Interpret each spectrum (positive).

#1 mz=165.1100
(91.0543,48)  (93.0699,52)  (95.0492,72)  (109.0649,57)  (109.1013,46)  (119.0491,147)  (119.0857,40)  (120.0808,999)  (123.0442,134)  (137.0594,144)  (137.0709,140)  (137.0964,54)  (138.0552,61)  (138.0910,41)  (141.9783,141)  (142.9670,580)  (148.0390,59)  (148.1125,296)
Unknown. RT = 0.7 min

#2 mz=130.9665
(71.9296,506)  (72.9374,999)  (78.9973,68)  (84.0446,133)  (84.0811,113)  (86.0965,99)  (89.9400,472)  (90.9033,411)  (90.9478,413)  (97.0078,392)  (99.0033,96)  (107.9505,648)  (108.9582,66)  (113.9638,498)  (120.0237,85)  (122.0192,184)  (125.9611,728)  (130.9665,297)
Reads as iron adduct ion (FeC2H5NO2+). Estimated probability 0.97. RT = 0.7 min

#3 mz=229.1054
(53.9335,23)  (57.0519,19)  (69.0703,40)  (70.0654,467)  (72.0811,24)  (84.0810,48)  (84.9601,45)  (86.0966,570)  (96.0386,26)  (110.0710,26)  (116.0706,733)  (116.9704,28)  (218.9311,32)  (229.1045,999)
Small ions: 86.0966 C5H12N+, 84.0810 C5H10N+, 70.0654 C4H8N+, 69.0703 C5H9+. Commonly read as 86.0966 (leucine or isoleucine immonium), 70.0654 (proline immonium), though other structures fit. RT = 0.7 min

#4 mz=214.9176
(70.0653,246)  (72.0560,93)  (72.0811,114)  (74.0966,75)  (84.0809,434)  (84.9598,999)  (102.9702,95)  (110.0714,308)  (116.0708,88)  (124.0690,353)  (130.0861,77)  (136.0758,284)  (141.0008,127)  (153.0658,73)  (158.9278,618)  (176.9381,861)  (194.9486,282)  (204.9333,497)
Likely inorganic or metal-containing ion. Estimated probability 0.80. RT = 0.7 min

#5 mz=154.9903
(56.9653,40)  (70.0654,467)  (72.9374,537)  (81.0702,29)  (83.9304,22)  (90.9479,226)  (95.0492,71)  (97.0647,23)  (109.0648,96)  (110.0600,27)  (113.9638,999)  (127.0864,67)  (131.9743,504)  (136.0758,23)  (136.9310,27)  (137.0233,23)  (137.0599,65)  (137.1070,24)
Reads as iron adduct ion (FeC4H7N2O+). Estimated probability 0.95. RT = 0.7 min

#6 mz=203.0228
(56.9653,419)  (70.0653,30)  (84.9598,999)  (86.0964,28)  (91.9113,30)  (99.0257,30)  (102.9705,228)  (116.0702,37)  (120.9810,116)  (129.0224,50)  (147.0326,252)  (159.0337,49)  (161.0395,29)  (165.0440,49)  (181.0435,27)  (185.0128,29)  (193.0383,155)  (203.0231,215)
Reads as calcium adduct ion (CaC6H11O5+). Estimated probability 0.87. RT = 0.7 min

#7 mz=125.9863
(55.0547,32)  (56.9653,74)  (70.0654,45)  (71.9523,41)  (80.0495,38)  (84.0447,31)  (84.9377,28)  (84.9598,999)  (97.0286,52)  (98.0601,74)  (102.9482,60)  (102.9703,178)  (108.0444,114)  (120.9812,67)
Reads as calcium adduct ion (CaC3H4NO2+). Estimated probability 0.65. RT = 0.8 min

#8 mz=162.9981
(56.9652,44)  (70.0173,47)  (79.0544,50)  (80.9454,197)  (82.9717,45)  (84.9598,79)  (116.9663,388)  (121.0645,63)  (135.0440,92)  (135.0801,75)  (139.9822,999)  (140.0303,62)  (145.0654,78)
Likely inorganic or metal-containing ion. Estimated probability 0.80. RT = 0.8 min

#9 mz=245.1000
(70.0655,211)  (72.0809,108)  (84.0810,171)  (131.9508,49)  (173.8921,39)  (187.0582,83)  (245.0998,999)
Best ion formula, uncertain: C14H14NO3+. The selected precursor is its M+1 isotope peak. RT = 0.8 min

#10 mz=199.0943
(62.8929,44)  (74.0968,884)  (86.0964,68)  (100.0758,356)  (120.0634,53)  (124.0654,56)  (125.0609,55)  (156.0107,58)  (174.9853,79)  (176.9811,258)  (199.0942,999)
Best ion formula, uncertain: C8H16NaO4+. This ion alone may not settle the call. Some main peaks are unassigned, so the spectrum may be mixed. RT = 0.8 min

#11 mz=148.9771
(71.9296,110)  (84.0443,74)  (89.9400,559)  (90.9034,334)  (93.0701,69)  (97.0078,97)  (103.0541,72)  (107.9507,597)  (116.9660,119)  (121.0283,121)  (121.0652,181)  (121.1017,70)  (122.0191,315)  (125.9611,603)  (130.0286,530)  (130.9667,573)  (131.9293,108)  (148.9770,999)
Reads as iron adduct ion (FeC2H7NO3+). Estimated probability 0.97. RT = 0.8 min

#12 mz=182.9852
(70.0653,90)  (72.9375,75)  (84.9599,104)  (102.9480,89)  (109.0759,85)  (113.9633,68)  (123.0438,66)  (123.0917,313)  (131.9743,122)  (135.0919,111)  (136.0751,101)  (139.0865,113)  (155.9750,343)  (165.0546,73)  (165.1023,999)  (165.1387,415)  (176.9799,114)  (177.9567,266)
Likely inorganic or metal-containing ion. A better scan would help confirm this. Estimated probability 0.78. RT = 0.8 min

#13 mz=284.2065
(78.0183,55)  (89.0598,818)[C4H9O2+]  (133.0861,743)[C6H13O3+]  (151.0970,95)[C6H15O4+]  (169.0222,60)  (200.9850,70)  (239.1494,999)[C10H23O6+ (loss of C2H7N)]  (273.1080,71)
[M+NH4]+ of C12H26O6; best candidate, uncertain: 3,6,9,12,15-Pentaoxaheptadecan-1-ol, CCOCCOCCOCCOCCOCCO. Likely class: Organooxygen compounds. Estimated probability 0.54. RT = 0.8 min.
Possible structures for C12H26O6 [M+NH4]+ (probability): 3,6,9,12,15-Pentaoxaheptadecan-1-ol, CCOCCOCCOCCOCCOCCO (0.54) | not listed (0.46)

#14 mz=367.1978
(70.0654,843)[C4H8N+]  (84.0446,61)[C4H6NO+]  (90.0551,56)[C3H8NO2+]  (116.0703,72)[C5H10NO2+]  (127.0866,999)[C6H11N2O+]  (129.1026,48)[C6H13N2O+]  (136.8695,51)  (155.0816,719)[C7H11N2O2+]  (173.0925,65)[C7H13N2O3+]  (210.0038,52)  (213.1232,608)[C10H17N2O3+]  (223.2004,58)  (247.9520,56)  (252.1351,209)[C12H18N3O3+]  (367.1953,95)[precursor]
[M+H]+ of C17H26N4O5; a weak lead is NCC(=O)N1CCCC1C(=O)N1CCCC1C(=O)N1CCCC1C(=O)O or something close to it. Likely class: Polypeptides. Estimated probability 0.65. RT = 0.9 min.
Possible structures for C17H26N4O5 [M+H]+ (probability): NCC(=O)N1CCCC1C(=O)N1CCCC1C(=O)N1CCCC1C(=O)O (0.65) | not listed (0.35)

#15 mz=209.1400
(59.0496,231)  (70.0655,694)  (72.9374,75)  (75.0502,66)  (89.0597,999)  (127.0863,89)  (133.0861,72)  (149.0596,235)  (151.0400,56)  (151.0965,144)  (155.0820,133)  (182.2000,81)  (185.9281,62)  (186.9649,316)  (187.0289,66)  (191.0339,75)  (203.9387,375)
Small ions: 151.0965 C6H15O4+, 133.0861 C6H13O3+, 127.0863 C6H11N2O+, 89.0597 C4H9O2+, 70.0655 C4H8N+, 59.0496 C3H7O+. Commonly read as 89.0597 (polyethylene glycol unit), 70.0655 (proline immonium), though other structures fit. RT = 0.9 min

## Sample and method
Species: Homo sapiens
Mass spectrometer: Q Exactive
Study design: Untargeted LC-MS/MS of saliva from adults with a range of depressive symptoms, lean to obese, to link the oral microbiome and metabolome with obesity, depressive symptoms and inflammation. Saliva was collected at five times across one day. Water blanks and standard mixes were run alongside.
Material: saliva
Time: 12:00 h
Extract: 80% methanol
Dataset: SEED - Saliva Dataset
